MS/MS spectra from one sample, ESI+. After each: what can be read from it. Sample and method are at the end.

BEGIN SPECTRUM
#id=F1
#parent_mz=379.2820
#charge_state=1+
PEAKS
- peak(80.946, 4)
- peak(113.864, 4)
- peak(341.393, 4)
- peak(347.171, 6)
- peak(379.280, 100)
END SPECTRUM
Composition C21H40NaO4+; not identified further. Another ion of the same compound would help confirm this. It comes off at 16.2 min. Energy setting: 32.

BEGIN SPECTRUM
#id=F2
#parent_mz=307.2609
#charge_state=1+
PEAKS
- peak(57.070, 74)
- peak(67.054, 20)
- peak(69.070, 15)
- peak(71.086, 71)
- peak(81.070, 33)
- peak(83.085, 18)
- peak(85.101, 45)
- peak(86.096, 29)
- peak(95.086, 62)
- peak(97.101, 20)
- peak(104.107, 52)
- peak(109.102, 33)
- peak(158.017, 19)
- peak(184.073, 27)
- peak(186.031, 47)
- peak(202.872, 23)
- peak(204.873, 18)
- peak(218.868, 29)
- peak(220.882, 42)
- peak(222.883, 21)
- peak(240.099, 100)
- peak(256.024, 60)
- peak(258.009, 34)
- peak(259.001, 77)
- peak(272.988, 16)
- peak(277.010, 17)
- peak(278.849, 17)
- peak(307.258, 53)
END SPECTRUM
Fragments with one fitting formula: 104.107 C5H14NO+, 97.101 C7H13+, 95.086 C7H11+, 86.096 C5H12N+, 85.101 C6H13+, 83.085 C6H11+, 81.070 C6H9+, 71.086 C5H11+, 69.070 C5H9+, 67.054 C5H7+, 57.070 C4H9+. Possible markers: 104.107 (choline). No formula scored well. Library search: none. It comes off at 16.2 min. Energy setting: 32.

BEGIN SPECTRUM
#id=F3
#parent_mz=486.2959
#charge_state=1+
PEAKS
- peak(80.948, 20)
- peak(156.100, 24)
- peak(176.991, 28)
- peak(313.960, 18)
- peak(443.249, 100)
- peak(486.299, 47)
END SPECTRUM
Tentative composition C23H46NNaO6P+. It comes off at 16.2 min. Energy setting: 32.

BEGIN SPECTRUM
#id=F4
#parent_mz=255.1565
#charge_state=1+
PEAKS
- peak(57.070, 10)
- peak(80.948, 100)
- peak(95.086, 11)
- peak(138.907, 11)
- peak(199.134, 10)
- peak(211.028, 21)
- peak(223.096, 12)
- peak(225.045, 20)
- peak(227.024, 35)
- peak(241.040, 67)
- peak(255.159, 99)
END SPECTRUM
Fragments with one fitting formula: 57.070 C4H9+. No formula scored well. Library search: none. The spectrum may be mixed. It comes off at 16.2 min. Energy setting: 32.

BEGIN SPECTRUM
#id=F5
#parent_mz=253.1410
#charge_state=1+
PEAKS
- peak(57.070, 12) C4H9+
- peak(74.938, 7)
- peak(85.065, 5) C5H9O+
- peak(87.081, 16) C5H11O+
- peak(92.948, 6)
- peak(95.085, 8) C7H11+
- peak(98.984, 45)
- peak(109.101, 7) C8H13+
- peak(141.054, 31) C7H9O3+
- peak(144.997, 7)
- peak(163.007, 13)
- peak(175.006, 21)
- peak(179.106, 13)
- peak(196.933, 5)
- peak(197.118, 86) C11H17O3+ (loss of CH5NaO)
- peak(210.883, 11)
- peak(253.143, 100) precursor
END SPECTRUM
Tentative composition C12H22NaO4+. The spectrum may be mixed. It comes off at 16.2 min. Energy setting: 32.
Possible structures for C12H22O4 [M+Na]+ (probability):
  Dodecanedioic acid, O=C(O)CCCCCCCCCCC(=O)O, p=40%
  something else, p=60%

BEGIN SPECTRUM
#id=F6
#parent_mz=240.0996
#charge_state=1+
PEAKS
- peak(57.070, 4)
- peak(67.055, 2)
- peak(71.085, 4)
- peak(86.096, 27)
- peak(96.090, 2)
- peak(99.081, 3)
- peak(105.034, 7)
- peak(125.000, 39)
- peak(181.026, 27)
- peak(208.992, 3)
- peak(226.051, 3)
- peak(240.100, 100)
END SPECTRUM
Neutral losses: C3H9N to 181.026. Fragments with one fitting formula: 99.081 C6H11O+, 86.096 C5H12N+, 71.085 C5H11+, 57.070 C4H9+. Possible markers: 86.096 (leucine or isoleucine immonium). No formula scored well. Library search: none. It comes off at 16.3 min. Energy setting: 32.

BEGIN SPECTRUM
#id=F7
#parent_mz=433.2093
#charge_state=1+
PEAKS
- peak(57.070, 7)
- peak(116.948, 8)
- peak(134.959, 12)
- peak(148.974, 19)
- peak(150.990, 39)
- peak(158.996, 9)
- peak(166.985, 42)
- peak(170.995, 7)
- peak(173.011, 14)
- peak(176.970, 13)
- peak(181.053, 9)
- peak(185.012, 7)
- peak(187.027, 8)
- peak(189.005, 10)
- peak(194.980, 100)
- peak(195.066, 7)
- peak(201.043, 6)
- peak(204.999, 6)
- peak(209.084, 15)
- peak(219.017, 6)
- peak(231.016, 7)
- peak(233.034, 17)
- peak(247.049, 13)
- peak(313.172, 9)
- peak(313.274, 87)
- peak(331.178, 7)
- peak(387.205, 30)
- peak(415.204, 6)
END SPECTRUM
Neutral losses: CH2O2 to 387.205. Fragments with one fitting formula: 57.070 C4H9+. No formula scored well. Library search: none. It comes off at 16.2 min. Energy setting: 32.

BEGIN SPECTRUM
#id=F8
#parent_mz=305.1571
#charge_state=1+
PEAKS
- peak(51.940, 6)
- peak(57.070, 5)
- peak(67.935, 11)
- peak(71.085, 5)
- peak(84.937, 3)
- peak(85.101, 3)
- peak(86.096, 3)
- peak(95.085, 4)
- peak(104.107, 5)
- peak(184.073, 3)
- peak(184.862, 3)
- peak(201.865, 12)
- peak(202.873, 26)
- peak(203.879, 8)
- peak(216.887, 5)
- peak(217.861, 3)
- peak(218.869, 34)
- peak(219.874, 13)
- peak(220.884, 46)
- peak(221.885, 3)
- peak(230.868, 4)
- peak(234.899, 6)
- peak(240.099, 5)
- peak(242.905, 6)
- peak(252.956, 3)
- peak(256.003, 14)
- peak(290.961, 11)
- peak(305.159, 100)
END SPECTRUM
Fragments with one fitting formula: 104.107 C5H14NO+, 95.085 C7H11+, 86.096 C5H12N+, 85.101 C6H13+, 71.085 C5H11+, 57.070 C4H9+. No formula scored well. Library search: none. The spectrum may be mixed. It comes off at 16.2 min. Energy setting: 32.

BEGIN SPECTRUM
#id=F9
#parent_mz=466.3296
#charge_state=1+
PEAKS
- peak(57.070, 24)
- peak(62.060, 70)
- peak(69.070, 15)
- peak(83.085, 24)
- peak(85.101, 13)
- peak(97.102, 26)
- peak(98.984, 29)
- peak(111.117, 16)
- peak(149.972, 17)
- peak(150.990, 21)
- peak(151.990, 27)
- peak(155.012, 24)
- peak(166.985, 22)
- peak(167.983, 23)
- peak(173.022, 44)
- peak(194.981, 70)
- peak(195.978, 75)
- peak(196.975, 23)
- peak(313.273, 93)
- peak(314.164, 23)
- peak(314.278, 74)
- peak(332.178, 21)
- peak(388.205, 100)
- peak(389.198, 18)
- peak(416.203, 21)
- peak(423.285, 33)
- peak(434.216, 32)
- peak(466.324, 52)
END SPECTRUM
Fragments with one fitting formula: 111.117 C8H15+, 97.102 C7H13+, 85.101 C6H13+, 83.085 C6H11+, 69.070 C5H9+, 62.060 C2H8NO+, 57.070 C4H9+. No formula scored well. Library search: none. It comes off at 16.2 min. Energy setting: 32.

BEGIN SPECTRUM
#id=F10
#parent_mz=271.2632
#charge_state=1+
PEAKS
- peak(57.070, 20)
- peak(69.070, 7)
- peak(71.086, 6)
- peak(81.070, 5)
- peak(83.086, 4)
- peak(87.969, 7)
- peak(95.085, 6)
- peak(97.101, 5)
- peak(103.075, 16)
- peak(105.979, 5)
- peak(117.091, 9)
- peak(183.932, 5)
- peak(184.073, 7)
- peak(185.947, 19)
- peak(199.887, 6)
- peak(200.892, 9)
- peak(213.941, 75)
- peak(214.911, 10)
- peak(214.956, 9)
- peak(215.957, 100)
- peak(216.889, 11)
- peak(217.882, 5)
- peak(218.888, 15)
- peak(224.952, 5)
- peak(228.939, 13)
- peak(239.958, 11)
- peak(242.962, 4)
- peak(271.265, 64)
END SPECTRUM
Composition C17H35O2+; not identified further. This scan alone may not settle the call. Much of the strong signal is not assigned to this ion. The spectrum may be mixed. It comes off at 16.3 min. Energy setting: 32.

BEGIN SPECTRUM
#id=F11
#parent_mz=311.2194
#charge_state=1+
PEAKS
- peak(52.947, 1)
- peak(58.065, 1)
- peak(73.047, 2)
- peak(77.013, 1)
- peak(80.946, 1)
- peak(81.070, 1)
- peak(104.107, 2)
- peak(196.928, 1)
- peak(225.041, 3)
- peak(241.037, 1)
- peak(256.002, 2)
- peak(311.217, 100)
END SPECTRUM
Likely siloxane background ion. This scan alone may not settle the call. It comes off at 16.2 min. Energy setting: 32.

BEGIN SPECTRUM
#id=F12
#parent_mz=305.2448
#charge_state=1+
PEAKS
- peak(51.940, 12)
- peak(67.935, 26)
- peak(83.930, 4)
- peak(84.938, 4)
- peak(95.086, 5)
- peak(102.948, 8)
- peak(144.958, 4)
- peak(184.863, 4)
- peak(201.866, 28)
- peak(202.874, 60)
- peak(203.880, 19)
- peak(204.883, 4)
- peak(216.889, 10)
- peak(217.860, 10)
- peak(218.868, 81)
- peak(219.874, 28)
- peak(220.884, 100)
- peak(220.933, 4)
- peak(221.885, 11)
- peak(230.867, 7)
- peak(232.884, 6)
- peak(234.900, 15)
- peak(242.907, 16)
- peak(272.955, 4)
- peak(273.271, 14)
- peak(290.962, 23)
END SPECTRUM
Composition C18H34NaO2+; not identified further. Another ion of the same compound would help confirm this. It comes off at 16.2 min. Energy setting: 32.

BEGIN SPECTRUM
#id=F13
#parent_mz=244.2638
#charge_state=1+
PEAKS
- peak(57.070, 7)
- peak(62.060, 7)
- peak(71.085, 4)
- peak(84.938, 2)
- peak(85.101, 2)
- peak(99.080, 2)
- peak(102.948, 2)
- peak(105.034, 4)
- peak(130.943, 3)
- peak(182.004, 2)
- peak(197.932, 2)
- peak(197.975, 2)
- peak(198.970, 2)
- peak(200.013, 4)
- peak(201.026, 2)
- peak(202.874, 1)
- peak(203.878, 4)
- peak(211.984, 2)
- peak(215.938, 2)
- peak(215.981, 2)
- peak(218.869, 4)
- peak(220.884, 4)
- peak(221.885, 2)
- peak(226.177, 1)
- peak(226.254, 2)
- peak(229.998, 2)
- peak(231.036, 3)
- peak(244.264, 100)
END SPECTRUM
Neutral losses: H2O to 226.254. Fragments with one fitting formula: 85.101 C6H13+, 71.085 C5H11+, 62.060 C2H8NO+, 57.070 C4H9+. No formula scored well. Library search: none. It comes off at 16.2 min. Energy setting: 32.

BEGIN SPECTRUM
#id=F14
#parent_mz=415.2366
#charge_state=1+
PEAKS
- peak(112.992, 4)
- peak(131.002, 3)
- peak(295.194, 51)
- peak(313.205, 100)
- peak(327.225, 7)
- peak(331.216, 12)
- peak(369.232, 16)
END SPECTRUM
Neutral losses: CH2O2 to 369.232. Tentative formulas, best first: C18H41O6P2+ (score 0.21, explains 70%). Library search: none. It comes off at 16.2 min. Energy setting: 32.

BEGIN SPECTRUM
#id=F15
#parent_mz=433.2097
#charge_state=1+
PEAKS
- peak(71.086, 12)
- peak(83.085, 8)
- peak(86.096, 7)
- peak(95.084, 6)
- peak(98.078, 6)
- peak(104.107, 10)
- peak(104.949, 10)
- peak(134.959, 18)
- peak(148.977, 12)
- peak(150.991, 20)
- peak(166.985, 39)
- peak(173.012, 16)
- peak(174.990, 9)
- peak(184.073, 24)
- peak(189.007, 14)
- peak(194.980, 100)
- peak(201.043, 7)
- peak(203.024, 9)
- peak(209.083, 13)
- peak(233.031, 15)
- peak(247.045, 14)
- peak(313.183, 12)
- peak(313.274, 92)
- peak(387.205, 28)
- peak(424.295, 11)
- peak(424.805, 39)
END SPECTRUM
Neutral losses: CH2O2 to 387.205. Fragments with one fitting formula: 104.107 C5H14NO+, 86.096 C5H12N+, 71.086 C5H11+. No formula scored well. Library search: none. It comes off at 16.3 min. Energy setting: 32.

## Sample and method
Organism: Homo sapiens
Mass spectrometer: Thermo Q Exactive HF-X Orbitrap
Preparation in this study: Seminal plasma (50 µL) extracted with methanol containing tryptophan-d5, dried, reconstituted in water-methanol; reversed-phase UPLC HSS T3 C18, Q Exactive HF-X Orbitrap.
Sample: birth outcome: Live birth; material: seminal plasma; clinical group: low semen quality; seminal quality: LSQ
Dataset: Sperm Environmental Epigenetics and Development Study (SEEDS)
